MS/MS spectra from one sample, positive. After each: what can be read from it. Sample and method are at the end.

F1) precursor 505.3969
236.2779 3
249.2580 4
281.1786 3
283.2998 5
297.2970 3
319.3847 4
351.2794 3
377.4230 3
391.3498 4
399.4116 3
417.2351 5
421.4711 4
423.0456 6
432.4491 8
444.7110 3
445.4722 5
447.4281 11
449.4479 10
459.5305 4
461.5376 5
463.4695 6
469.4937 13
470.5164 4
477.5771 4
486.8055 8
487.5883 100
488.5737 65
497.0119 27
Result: Ion formula C30H53N2O4+; adduct and structure open. A better scan would help confirm this. Much of the strong signal is not assigned to this ion. Elutes at 51.3 min.

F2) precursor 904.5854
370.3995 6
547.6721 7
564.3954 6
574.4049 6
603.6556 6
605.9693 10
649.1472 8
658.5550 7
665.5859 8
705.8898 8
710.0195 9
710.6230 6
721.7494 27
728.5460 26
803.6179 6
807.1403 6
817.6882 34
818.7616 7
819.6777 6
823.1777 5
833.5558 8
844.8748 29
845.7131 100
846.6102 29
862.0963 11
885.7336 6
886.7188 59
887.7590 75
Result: Best ion formula, uncertain: C47H87NO13P+. Much of the strong signal is not assigned to this ion. Elutes at 51.3 min.

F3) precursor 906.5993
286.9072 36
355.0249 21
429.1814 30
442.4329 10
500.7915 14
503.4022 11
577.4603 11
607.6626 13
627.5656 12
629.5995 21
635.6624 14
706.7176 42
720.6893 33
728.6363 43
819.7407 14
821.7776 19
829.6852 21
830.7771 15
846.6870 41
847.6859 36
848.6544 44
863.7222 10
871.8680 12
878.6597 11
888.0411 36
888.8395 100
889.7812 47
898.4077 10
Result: Best ion formula, uncertain: C47H89NO13P+. A better scan would help confirm this. Much of the strong signal is not assigned to this ion. Elutes at 51.5 min.

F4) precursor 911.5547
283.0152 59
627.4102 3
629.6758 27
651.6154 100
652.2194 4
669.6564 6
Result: Best ion formula, uncertain: C47H85NaO13P+. Elutes at 51.6 min.

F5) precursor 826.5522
95.0849 11 C7H11+
97.1004 6 C7H13+
102.0543 22 C4H8NO2+
105.0694 7 C8H9+
109.1008 7 C8H13+
119.0851 12 C9H11+
120.9657 33
121.1006 7 C9H13+
123.1165 7 C9H15+
133.1005 8 C10H13+
184.0726 87 C5H15NO4P+
203.1785 17 C15H23+
269.2253 8 C20H29+
287.2361 6 C20H31O+
339.2884 34 C21H39O3+
340.2914 29
341.3036 100 C21H41O3+
361.2744 8
367.3192 30 C23H43O3+
368.3223 32
388.2821 7 C24H38NO3+
395.3126 7 C24H43O4+
459.2470 24 C23H40O7P+
460.2500 24
487.2781 18 C25H44O7P+
488.2814 21
627.5321 97 C41H71O4+
685.4219 11
Result: Ion C45H81NO10P+, likely [M+H]+ of C45H80NO10P; structure open. (p = 0.87). Elutes at 51.6 min.
Chance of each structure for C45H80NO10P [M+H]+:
- 0.14 CCCCCC=CCC=CCC=CCC=CCCCC(=O)OC(COC(=O)CCCCCCCCCCCCCCCCC)COP(=O)(O)OCCNCC(=O)O
- 0.86 not listed

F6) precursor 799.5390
95.0850 3
120.9656 55
184.0726 13 C9H12O4+•
195.0023 12 C3H9NaO6P+
222.0131 3
265.2517 2
285.2779 3
339.2884 98 C21H39O3+
341.3036 100 C21H41O3+
361.2702 13 C21H38NaO3+
363.2857 6 C21H40NaO3+
441.2363 3
443.2530 3
459.2464 63 C21H41NaO7P+
461.2619 57 C21H43NaO7P+
Result: Best ion formula, uncertain: C42H81NaO10P+. Elutes at 51.7 min.

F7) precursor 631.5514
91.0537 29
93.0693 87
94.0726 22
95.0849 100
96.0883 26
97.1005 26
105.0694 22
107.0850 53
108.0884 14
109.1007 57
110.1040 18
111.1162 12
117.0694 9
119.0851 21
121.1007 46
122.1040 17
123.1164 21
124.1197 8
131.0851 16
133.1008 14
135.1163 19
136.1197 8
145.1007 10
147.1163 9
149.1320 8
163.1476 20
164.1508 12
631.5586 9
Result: Tentative formulas, best first: C43H71N2O+ (score 0.38, explains 79%). Fragments with one fitting formula: 163.1476 C12H19+, 149.1320 C11H17+, 147.1163 C11H15+, 145.1007 C11H13+, 135.1163 C10H15+, 133.1008 C10H13+, 131.0851 C10H11+, 123.1164 C9H15+, 121.1007 C9H13+, 119.0851 C9H11+, 117.0694 C9H9+, 111.1162 C8H15+, 109.1007 C8H13+, 107.0850 C8H11+, 105.0694 C8H9+, 97.1005 C7H13+, 95.0849 C7H11+, 93.0693 C7H9+, 91.0537 C7H7+. Possible markers: 91.0537 (benzyl or tropylium). Elutes at 51.7 min.

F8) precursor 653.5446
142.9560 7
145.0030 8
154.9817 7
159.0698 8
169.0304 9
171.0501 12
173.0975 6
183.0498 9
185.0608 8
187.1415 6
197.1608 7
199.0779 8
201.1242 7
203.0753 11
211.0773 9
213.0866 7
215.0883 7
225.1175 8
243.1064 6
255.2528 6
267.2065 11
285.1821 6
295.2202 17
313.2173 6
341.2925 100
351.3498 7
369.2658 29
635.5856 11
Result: Ion formula C43H73O4+; adduct and structure open. A better scan would help confirm this. Much of the strong signal is not assigned to this ion. Elutes at 52.0 min.

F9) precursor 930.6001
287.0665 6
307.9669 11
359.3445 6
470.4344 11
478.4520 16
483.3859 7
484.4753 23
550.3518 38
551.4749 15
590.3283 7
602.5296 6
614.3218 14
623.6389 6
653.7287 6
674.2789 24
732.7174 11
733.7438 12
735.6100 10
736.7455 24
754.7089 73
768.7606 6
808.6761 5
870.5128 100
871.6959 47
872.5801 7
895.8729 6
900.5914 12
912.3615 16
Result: Best ion formula, uncertain: C49H89NO13P+. Much of the strong signal is not assigned to this ion. Elutes at 52.1 min.

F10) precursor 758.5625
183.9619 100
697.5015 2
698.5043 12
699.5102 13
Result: Ion formula C42H81NO8P+; adduct and structure open. A better scan would help confirm this. Much of the strong signal is not assigned to this ion. Elutes at 52.1 min.

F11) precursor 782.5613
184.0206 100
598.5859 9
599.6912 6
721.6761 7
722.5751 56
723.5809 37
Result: Best ion formula, uncertain: C44H81NO8P+. A better scan would help confirm this. Elutes at 52.3 min.

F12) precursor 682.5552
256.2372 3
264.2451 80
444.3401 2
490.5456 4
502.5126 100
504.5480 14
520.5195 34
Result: Likely inorganic or metal-containing ion. (p = 0.80). Elutes at 52.3 min.

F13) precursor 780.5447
146.9815 81 C2H5NaO4P+
184.0729 23
439.2203 3
467.2523 3
575.5021 40 C37H67O4+
576.5056 8
597.4835 100
598.4869 19
721.4755 52 C39H71NaO8P+ loss of C3H9N
722.4798 10
780.5488 29 C42H80NNaO8P+ (precursor)
Result: Tentatively the lipid PC 34:2 (C42H80NO8P, [M+Na]+). (p = 0.60). Elutes at 52.4 min.

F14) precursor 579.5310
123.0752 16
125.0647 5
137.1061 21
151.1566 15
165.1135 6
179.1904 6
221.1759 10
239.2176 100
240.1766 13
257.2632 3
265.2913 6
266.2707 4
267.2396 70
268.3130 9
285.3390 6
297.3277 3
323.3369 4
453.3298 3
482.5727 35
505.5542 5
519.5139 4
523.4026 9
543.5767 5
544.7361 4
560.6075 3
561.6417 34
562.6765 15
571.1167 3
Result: Ion formula C37H71O4+; adduct and structure open. A better scan would help confirm this. Elutes at 52.5 min.

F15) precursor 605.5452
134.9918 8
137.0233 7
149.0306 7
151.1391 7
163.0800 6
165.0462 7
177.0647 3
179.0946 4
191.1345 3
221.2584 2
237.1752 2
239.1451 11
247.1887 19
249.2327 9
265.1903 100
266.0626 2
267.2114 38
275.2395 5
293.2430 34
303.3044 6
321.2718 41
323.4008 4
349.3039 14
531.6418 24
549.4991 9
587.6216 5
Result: Best ion formula, uncertain: C39H73O4+. A better scan would help confirm this. Elutes at 52.6 min.

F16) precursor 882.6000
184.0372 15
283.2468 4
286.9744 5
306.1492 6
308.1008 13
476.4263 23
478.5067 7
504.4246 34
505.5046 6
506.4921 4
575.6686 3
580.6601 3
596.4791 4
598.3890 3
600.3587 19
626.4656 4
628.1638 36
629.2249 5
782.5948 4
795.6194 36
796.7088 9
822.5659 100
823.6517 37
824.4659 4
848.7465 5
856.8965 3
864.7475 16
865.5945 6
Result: Best ion formula, uncertain: C45H89NO13P+. Another ion of the same compound would help confirm this. Elutes at 52.6 min.

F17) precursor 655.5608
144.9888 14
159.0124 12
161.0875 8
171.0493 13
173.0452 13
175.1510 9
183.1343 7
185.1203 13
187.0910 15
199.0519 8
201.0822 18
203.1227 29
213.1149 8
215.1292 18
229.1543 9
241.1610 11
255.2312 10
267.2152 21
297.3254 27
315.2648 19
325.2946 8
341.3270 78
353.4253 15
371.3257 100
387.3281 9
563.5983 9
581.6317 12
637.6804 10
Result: Ion formula C43H75O4+; adduct and structure open. A better scan would help confirm this. Much of the strong signal is not assigned to this ion. Elutes at 52.7 min.

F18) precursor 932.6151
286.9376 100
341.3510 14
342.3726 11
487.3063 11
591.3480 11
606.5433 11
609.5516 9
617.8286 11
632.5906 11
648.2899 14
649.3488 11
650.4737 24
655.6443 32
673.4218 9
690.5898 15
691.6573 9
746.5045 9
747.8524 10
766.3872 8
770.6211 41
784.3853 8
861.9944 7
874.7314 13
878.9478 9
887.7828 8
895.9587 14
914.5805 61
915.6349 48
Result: Best ion formula, uncertain: C49H91NO13P+. A better scan would help confirm this. Elutes at 52.8 min.

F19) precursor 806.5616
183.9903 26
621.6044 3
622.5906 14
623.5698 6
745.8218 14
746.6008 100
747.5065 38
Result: Best ion formula, uncertain: C46H81NO8P+. A better scan would help confirm this. Much of the strong signal is not assigned to this ion. Elutes at 52.8 min.

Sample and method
Sample origin: Homo sapiens
Instrument: LTQ Orbitrap Velos
Preparation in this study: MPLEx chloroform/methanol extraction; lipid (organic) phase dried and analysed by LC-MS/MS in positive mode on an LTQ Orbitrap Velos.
Treatment: MERS-CoV delta35 mutant infection
Material: Calu-3 2B4 cells
Method: lipidomics, positive mode
Time: 0 hours
Title: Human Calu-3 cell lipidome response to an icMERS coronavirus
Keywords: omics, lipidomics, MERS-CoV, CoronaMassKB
